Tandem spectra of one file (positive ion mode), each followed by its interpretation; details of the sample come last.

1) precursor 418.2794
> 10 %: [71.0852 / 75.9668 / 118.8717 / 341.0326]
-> Best ion formula, uncertain: C21H40NO7+. A better scan would help confirm this. Some main peaks are unassigned, so the spectrum may be mixed. The spectrum may be mixed. Eluted at 6.8 min. Energy setting: 30.

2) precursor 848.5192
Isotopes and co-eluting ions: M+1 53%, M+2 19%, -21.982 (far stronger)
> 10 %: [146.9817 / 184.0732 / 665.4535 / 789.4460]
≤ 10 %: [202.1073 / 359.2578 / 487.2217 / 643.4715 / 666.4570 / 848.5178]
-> Probably PC 40:10, C48H76NO8P, as [M+Na]+. Estimated probability 0.74. Eluted at 6.8 min. Energy setting: 30.
Peaks: 848.5178: C48H76NNaO8P+ precursor; 789.4460: C45H67NaO8P+ (loss of C3H9N); 643.4715: C43H63O4+; 487.2217: C25H37NaO6P+; 146.9817: C2H5NaO4P+

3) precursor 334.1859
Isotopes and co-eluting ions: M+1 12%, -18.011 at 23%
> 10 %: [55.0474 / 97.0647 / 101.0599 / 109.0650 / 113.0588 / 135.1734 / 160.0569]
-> Best ion formula, uncertain: C15H28NO7+. A better scan would help confirm this. Estimated probability 0.90. Eluted at 6.8 min. Energy setting: 30.
Peaks: 113.0588: C6H9O2+; 109.0650: C7H9O+; 101.0599: C5H9O2+; 97.0647: C6H9O+

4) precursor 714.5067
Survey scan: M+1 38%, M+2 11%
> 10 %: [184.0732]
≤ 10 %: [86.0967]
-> Best ion formula, uncertain: C39H73NO8P+. Eluted at 6.8 min. Energy setting: 30.
Peaks: 184.0732: C5H15NO4P+

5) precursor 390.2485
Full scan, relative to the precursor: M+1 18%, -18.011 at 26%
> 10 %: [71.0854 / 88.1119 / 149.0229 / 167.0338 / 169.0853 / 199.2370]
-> Fragments with one fitting formula: 88.1119 C5H14N+, 71.0854 C5H11+. No formula scored well. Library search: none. Eluted at 6.8 min. Energy setting: 30.

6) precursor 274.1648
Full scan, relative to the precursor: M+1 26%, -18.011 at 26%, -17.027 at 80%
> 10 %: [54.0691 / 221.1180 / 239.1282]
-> The ion is C13H24NO5+. A better scan would help confirm this. Eluted at 6.8 min. Energy setting: 30.

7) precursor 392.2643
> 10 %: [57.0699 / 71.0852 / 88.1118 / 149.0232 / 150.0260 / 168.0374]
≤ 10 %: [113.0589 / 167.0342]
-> Best ion formula, uncertain: C19H38NO7+. Another ion of the same compound would help confirm this. Estimated probability 0.59. The spectrum may be mixed. Eluted at 6.8 min. Energy setting: 30.
Peaks: 167.0342: C8H7O4+; 149.0232: C8H5O3+; 113.0589: C6H9O2+; 88.1118: C5H14N+; 71.0852: C5H11+; 57.0699: C4H9+

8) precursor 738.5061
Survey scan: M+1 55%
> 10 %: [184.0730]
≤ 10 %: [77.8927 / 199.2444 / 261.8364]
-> Best ion formula, uncertain: C41H73NO8P+. Eluted at 6.8 min. Energy setting: 30.
Peaks: 184.0730: C5H15NO4P+

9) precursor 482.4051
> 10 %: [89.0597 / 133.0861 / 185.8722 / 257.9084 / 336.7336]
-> Likely formula C25H52O7 ([M+NH4]+, ion C25H56NO7+). Class: Organooxygen compounds. A better scan would help confirm this. Estimated probability 0.87. The spectrum may be mixed. Eluted at 6.8 min. Energy setting: 30.
Possible structures for C25H52O7 [M+NH4]+ (probability): CCCCCCCCCCCCCOCCOCCOCCOCCOCCOCCO (0.25); CCCCCCCCCCCC(C)OCCOCCOCCOCCOCCOCCO (in silico) (0.05); other (0.70)

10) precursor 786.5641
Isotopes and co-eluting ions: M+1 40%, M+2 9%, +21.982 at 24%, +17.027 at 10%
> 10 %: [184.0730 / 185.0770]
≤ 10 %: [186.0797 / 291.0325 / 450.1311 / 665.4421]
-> Best ion formula, uncertain: C43H81NO9P+. Eluted at 6.8 min. Energy setting: 30.
Peaks: 184.0730: C5H15NO4P+

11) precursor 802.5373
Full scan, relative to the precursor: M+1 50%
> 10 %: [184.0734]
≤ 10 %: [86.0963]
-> Likely formula C46H76NO8P ([M+H]+, ion C46H77NO8P+). Class: Glycerophospholipids. Estimated probability 0.85. Eluted at 6.8 min. Energy setting: 30.
Peaks: 184.0734: C5H15NO4P+

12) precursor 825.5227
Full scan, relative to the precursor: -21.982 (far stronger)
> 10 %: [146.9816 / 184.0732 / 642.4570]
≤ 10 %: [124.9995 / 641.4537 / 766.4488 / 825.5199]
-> Best ion formula, uncertain: C46H76NNaO8P+. Class: Glycerophospholipids. The selected precursor is its M+1 isotope peak. Estimated probability 0.82. Eluted at 6.8 min. Energy setting: 30.

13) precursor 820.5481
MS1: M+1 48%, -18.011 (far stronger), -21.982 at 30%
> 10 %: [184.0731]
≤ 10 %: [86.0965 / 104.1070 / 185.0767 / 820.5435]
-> Probably PC 38:7;O, C46H78NO9P, as [M+H]+. Estimated probability 0.89. Eluted at 6.8 min. Energy setting: 30.
Peaks: 820.5435: C46H79NO9P+ precursor; 184.0731: C5H15NO4P+

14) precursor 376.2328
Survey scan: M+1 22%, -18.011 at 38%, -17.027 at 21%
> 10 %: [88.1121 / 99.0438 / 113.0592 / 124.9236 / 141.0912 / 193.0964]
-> Best ion formula, uncertain: C18H34NO7+. A better scan would help confirm this. Estimated probability 0.86. Eluted at 6.8 min. Energy setting: 30.
Peaks: 141.0912: C8H13O2+; 113.0592: C6H9O2+; 99.0438: C5H7O2+; 88.1121: C5H14N+

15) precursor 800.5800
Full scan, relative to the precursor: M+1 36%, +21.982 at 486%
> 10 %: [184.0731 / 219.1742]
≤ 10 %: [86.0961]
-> Probably PC 36:3;O, C44H82NO9P, as [M+H]+. Estimated probability 0.82. Eluted at 6.8 min. Energy setting: 30.
Peaks: 219.1742: C15H23O+; 184.0731: C5H15NO4P+

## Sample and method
Species: Caenorhabditis elegans
MS platform: Thermo Orbitrap ID-X Tribrid
Time: day 1 adult
Material: whole worms (day 1 adults)
Genotype: wild type
Medium: NGM plates with OP50, 51 mM NaCl
Method: positive mode lipidomics, C18
Sample: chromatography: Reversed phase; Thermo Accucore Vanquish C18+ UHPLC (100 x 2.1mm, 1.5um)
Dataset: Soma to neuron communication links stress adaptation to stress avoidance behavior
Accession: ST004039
